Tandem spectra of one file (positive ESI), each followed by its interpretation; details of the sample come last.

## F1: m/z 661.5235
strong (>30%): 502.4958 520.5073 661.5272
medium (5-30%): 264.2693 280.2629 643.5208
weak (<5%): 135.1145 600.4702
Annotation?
Probably PE-Cer 34:1;O2, C36H73N2O6P, as [M+H]+. Elutes at 359 s.
Fragment ions: 264.2693 C18H34N+ | 280.2629 C18H34NO+ | 502.4958 C34H64NO+ | 520.5073 C34H66NO2+ | 643.5208 C36H72N2O5P+ | 661.5272 C36H74N2O6P+ precursor

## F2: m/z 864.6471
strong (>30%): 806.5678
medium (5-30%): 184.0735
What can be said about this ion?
Ion formula probably C50H91NO8P+. Elutes at 350 s.
Fragment ions: 184.0735 C5H15NO4P+ | 806.5678 C46H81NO8P+

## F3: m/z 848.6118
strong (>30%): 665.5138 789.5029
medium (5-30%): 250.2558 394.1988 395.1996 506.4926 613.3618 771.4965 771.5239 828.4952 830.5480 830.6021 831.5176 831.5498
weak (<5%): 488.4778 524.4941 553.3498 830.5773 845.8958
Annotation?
Ion formula probably C45H86NO13+. Elutes at 338 s.

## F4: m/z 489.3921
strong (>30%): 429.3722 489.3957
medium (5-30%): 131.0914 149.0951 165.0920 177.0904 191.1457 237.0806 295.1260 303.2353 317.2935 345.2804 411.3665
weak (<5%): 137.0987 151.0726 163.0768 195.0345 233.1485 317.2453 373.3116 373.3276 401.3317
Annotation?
The ion is C31H53O4+. A better scan would help confirm this. Elutes at 346 s.
Fragment ions: 149.0951 C10H13O+ | 163.0768 C10H11O2+ | 165.0920 C10H13O2+ | 177.0904 C11H13O2+ | 345.2804 C23H37O2+ | 411.3665 C29H47O+ | 429.3722 C29H49O2+ | 489.3957 C31H53O4+ precursor

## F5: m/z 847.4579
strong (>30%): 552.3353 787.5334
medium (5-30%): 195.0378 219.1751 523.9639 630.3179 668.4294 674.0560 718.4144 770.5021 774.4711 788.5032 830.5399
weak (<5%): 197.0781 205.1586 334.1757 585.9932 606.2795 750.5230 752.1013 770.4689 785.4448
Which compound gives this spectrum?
Ion formula probably C46H74KNaO8P+. This ion alone may not settle the call. Elutes at 331 s.

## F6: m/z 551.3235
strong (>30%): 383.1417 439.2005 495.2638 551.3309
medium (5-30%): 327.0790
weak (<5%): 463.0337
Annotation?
The ion is C34H48O4P+. Likely class: Organic phosphoric acids and derivatives. Elutes at 344 s.
Fragment ions: 327.0790 C18H16O4P+ | 383.1417 C22H24O4P+ | 495.2638 C30H40O4P+ | 551.3309 C34H48O4P+ precursor

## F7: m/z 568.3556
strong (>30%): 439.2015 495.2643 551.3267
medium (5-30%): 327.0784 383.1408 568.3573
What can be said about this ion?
Ion C34H51NO4P+, likely [M+NH4]+ of C34H47O4P; structure open. Elutes at 344 s.
Ranked candidates for C34H47O4P [M+NH4]+: bis(2,4-ditert-butylphenyl) phenyl phosphate, CC(C)(C)c1ccc(OP(=O)(Oc2ccccc2)Oc2ccc(C(C)(C)C)cc2C(C)(C)C)c(C(C)(C)C)c1: 0.22 | CC(C)(C)c1ccc(OP(=O)(Oc2ccc(C(C)(C)C)cc2)Oc2ccc(C(C)(C)C)cc2C(C)(C)C)cc1 (in silico): 0.12 | other: 0.66
Fragment ions: 327.0784 C18H16O4P+ | 383.1408 C22H24O4P+ | 439.2015 C26H32O4P+ | 495.2643 C30H40O4P+ | 551.3267 C34H48O4P+ | 568.3573 C34H51NO4P+ precursor

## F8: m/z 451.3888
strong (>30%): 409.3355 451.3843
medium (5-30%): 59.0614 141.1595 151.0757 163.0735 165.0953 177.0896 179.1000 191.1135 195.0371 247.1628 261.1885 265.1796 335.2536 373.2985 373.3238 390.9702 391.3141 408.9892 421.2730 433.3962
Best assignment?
Fragments with one fitting formula: 59.0614 C2H7N2+. Elutes at 339 s.

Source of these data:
Run type: pooled QC
Method: positive ion mode
Project: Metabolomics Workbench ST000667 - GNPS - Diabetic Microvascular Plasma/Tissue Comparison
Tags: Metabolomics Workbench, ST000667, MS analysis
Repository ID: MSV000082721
